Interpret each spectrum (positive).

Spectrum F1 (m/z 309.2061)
strong (>30%): 81.0699 [C6H9+] 93.0698 [C7H9+] 95.0854 [C7H11+] 99.0439 [C5H7O2+] 101.0597 [C5H9O2+] 107.0856 [C8H11+] 109.0648 [C7H9O+] 111.0803 [C7H11O+] 119.0855 [C9H11+] 121.1012 123.0803 125.0961 135.0805 147.0803 [C10H11O+] 149.0960 [C10H13O+] 163.1117 [C11H15O+] 165.0911 [C10H13O2+] 205.1220 [C13H17O2+] 249.1480 [C15H21O3+ loss of C3H8O] 273.1486 291.1588 291.1950 [C18H27O3+ loss of H2O]
Result: Ion formula C18H29O4+; adduct and structure open. Confidence 0.94. Elutes at 220 s.

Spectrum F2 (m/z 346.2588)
strong (>30%): 83.0856 [C6H11+] 84.0889 97.1012 [C7H13+]
medium (5-30%): 79.0545 [C6H7+] 80.0578 81.0699 [C6H9+] 82.0734 93.0698 [C7H9+] 94.0731 95.0492 [C6H7O+] 98.1045 107.0855 [C8H11+] 108.0890 111.0802 [C7H11O+] 112.0836 125.0594 [C7H9O2+] 125.0960 126.0996 129.0909 [C7H13O2+] 217.1434 [C11H21O4+] 218.1477 311.2238
Result: C18H36NO5+; most likely C18H32O5 as [M+NH4]+. No structure assigned. A better scan would help confirm this. Confidence 0.90. Elutes at 222 s.

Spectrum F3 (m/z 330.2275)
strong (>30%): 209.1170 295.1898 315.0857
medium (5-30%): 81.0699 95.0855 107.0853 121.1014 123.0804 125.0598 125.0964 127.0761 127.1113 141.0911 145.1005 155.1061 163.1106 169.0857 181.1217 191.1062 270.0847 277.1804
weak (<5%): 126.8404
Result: C17H32NO5+; most likely C17H28O5 as [M+NH4]+. No structure assigned. Much of the strong signal is not assigned to this ion. Elutes at 228 s.

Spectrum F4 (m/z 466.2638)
strong (>30%): 95.0855 [C7H11+] 97.1012 [C7H13+] 125.0960 159.1014 [C8H15O3+] 189.1121 [C9H17O4+] 213.1119 [C11H17O4+] 227.1277 [C12H19O4+] 245.1382 [C12H21O5+] 431.2268 [C21H35O9+ loss of H2O + NH3]
medium (5-30%): 83.0856 [C6H11+] 107.0854 [C8H11+] 109.1012 [C8H13+] 111.0803 [C7H11O+] 141.0908 [C8H13O2+] 157.0858 [C8H13O3+] 171.1015 [C9H15O3+] 173.1173 [C9H17O3+] 175.0961 [C8H15O4+] 231.1228 [C11H19O5+] 261.1337 [C12H21O6+] 385.2223 [C20H33O7+ loss of CH7NO3] 413.2178 [C21H33O8+ loss of 2 H2O + NH3]
Result: Tentative composition C21H40NO10+. Elutes at 233 s.

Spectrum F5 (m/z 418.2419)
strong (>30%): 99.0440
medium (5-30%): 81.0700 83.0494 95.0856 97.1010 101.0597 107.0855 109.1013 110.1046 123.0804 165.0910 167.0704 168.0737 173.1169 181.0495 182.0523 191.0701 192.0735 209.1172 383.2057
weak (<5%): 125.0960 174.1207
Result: Precursor loses H2O + NH3 to 383.2057. Low-mass fragments fit 109.1013 C8H13+, 107.0855 C8H11+, 101.0597 C5H9O2+, 99.0440 C5H7O2+, 97.1010 C7H13+, 95.0856 C7H11+, 83.0494 C5H7O+, 81.0700 C6H9+. Formula: undetermined. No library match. Elutes at 235 s.

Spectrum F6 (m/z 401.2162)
strong (>30%): 83.0856 [C6H11+] 97.1012 [C7H13+] 111.0804 [C7H11O+] 125.0960 175.0964 [C8H15O4+] 401.2164 [precursor]
medium (5-30%): 79.0544 [C6H7+] 81.0700 [C6H9+] 93.0699 [C7H9+] 107.0854 [C8H11+] 129.0909 [C7H13O2+] 135.0802 139.0752 [C8H11O2+] 157.0859 [C8H13O3+] 171.1015 [C9H15O3+] 189.1120 [C9H17O4+] 213.1119 [C11H17O4+] 227.1277 [C12H19O4+] 383.2060 [C20H31O7+ loss of H2O]
weak (<5%): 95.0855 153.0908 [C9H13O2+]
Result: Tentative composition C20H33O8+. Confidence 0.70. Elutes at 243 s.

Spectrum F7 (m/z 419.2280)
strong (>30%): 83.0856 [C6H11+] 97.1011 [C7H13+] 111.0804 [C7H11O+] 125.0960 157.0859 [C8H13O3+] 175.0964 [C8H15O4+] 189.1120 [C9H17O4+] 213.1119 [C11H17O4+] 227.1276 [C12H19O4+] 231.1224 [C11H19O5+] 245.1380 [C12H21O5+] 401.2173 [C20H33O8+ loss of H2O]
medium (5-30%): 81.0701 [C6H9+] 93.0699 [C7H9+] 95.0853 [C7H11+] 107.0853 [C8H11+] 135.0803 139.0749 [C8H11O2+] 153.0907 [C9H13O2+] 171.1015 [C9H15O3+] 335.1827 383.2065 [C20H31O7+ loss of 2 H2O]
Result: Tentative composition C20H35O9+. Elutes at 244 s.

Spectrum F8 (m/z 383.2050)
strong (>30%): 83.0856 [C6H11+] 97.1012 [C7H13+] 111.0804 [C7H11O+] 125.0961 157.0860 [C8H13O3+] 175.0965 [C8H15O4+] 189.1120 [C9H17O4+] 213.1119 [C11H17O4+] 383.2040 [precursor]
medium (5-30%): 79.0543 [C6H7+] 81.0700 [C6H9+] 93.0699 [C7H9+] 95.0855 [C7H11+] 99.0439 [C5H7O2+] 107.0854 [C8H11+] 135.0803 139.0753 [C8H11O2+] 153.0908 [C9H13O2+] 171.1017 [C9H15O3+] 227.1275 [C12H19O4+] 231.1225 [C11H19O5+] 245.1383 [C12H21O5+]
Result: Tentative composition C20H31O7+. Another ion of the same compound would help confirm this. Confidence 0.52. Elutes at 244 s.

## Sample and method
Species named by the depositors: Homo sapiens
MS platform: Q Exactive
Material: surface swab
Extract: ethanol
Setting: house
Data set: Homechem LCMS data
